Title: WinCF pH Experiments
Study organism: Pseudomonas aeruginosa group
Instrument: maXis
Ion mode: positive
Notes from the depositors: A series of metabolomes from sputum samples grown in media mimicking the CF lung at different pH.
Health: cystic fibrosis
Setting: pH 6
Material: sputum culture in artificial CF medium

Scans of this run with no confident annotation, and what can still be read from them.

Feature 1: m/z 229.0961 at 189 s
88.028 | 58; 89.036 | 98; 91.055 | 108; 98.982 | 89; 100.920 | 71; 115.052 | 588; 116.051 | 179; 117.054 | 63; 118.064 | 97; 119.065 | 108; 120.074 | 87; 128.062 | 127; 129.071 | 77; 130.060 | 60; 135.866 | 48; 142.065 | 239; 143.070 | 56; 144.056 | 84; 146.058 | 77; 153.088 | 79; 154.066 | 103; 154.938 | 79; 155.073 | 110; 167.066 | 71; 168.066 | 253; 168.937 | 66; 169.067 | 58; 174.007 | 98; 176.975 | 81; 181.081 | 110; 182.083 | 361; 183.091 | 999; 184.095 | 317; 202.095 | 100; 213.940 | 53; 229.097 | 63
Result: Composition C13H13N2O2+; not identified further. A better scan would help confirm this.
Peak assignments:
  m/z 91.055 C7H7+
  m/z 128.062 C10H8+•
  m/z 142.065 C10H8N+
  m/z 155.073 C11H9N+•
  m/z 182.083 C12H10N2+•
  m/z 183.091 C12H11N2+
  m/z 229.097 C13H13N2O2+ (precursor)

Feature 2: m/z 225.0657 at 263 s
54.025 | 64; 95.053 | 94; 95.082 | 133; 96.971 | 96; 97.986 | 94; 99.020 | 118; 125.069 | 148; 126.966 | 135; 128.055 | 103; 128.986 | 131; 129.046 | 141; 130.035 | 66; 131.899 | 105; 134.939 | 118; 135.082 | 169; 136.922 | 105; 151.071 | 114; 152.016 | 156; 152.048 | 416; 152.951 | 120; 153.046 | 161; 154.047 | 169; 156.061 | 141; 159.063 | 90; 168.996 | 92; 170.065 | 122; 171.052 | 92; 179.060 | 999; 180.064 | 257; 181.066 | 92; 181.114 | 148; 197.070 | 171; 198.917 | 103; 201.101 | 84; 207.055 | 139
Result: [M+H]+ of C13H8N2O2; best candidate, uncertain: phenazine-1-carboxylic acid, O=C(O)c1cccc2nc3ccccc3nc12. Some main peaks are unassigned, so the spectrum may be mixed.

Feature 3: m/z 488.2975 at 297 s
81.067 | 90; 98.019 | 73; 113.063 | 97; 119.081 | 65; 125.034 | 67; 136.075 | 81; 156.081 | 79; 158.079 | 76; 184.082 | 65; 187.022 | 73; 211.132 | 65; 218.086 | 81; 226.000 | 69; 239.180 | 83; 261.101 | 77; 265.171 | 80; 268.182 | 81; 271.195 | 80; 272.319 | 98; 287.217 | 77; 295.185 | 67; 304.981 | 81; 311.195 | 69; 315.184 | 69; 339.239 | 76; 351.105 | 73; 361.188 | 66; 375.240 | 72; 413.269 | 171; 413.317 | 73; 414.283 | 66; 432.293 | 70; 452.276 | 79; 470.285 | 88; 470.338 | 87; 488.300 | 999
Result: Best ion formula, uncertain: C26H43NNaO6+.

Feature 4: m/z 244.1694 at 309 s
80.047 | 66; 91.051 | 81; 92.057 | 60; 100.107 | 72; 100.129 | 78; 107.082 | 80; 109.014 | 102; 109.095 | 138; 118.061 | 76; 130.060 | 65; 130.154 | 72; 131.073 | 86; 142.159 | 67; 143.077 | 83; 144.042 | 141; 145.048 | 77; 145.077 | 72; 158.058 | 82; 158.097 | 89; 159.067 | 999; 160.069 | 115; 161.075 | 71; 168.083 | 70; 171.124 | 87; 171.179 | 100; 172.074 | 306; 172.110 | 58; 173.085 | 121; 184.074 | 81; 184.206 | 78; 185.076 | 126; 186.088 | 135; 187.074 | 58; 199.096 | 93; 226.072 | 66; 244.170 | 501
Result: Ion C16H22NO+, likely [M+H]+ of C16H21NO; structure open.

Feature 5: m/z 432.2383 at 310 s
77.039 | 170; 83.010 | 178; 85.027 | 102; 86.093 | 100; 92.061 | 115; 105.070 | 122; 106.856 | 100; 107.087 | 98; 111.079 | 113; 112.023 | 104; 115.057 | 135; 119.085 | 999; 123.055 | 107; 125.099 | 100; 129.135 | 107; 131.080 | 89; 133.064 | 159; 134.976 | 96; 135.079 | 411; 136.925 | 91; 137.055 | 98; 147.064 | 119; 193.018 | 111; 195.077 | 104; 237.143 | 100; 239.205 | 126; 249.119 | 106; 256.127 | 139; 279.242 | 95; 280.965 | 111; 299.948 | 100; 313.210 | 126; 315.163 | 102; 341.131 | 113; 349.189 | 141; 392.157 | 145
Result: Composition C24H34NO6+; not identified further. A better scan would help confirm this.
Peak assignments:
  m/z 77.039 C6H5+
  m/z 92.061 C7H8+•
  m/z 105.070 C8H9+
  m/z 112.023 CH6NO5+
  m/z 119.085 C9H11+
  m/z 133.064 C9H9O+
  m/z 135.079 C9H11O+
  m/z 315.163 C22H21NO+•
  m/z 349.189 C19H27NO5+•

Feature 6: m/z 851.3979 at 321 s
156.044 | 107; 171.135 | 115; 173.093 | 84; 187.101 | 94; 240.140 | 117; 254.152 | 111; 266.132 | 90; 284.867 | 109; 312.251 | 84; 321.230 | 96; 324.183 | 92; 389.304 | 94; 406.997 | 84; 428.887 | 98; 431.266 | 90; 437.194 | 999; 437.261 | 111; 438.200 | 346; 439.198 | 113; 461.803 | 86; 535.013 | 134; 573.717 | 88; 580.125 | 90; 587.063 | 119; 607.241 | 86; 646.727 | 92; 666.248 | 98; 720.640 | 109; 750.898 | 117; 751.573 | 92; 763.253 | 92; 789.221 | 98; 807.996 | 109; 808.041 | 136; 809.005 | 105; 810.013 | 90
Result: Best ion formula, uncertain: C48H60NaO12+. A better scan would help confirm this.

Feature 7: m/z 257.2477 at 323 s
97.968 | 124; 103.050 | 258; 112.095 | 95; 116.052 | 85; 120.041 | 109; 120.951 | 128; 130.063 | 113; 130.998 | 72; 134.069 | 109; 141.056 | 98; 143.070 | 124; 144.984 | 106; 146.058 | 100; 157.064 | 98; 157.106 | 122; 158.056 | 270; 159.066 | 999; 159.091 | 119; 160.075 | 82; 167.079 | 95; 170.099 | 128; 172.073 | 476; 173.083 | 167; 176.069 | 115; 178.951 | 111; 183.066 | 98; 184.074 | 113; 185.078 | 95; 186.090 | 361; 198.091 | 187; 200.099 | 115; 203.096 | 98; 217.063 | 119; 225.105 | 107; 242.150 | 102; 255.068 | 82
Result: Best ion formula, uncertain: C16H33O2+. Some main peaks are unassigned, so the spectrum may be mixed.

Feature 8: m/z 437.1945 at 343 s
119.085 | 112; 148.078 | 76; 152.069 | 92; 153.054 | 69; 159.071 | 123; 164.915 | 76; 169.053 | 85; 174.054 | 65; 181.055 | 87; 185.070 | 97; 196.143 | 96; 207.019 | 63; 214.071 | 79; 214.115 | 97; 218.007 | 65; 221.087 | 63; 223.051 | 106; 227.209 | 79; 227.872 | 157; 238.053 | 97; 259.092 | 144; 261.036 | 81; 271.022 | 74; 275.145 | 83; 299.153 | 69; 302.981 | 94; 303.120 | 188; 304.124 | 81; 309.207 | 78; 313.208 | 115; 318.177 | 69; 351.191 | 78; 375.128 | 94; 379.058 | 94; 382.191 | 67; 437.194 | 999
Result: Best ion formula, uncertain: C24H30NaO6+. A better scan would help confirm this.
